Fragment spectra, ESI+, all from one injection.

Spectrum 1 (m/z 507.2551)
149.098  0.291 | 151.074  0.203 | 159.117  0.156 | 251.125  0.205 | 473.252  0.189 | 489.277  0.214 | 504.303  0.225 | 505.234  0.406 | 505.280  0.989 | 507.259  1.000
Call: By mass alone: 159.117 C12H15+. tR 4.1 min.

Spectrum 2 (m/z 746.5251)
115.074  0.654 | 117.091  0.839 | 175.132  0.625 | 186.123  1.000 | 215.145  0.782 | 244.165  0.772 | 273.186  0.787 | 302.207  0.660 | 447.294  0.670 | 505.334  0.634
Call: By mass alone: 117.091 C6H13O2+. tR 8.2 min.

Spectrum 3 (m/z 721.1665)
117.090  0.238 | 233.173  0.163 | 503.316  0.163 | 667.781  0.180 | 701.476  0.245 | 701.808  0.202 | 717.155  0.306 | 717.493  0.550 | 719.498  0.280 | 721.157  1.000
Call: Not annotated. tR 9.7 min.
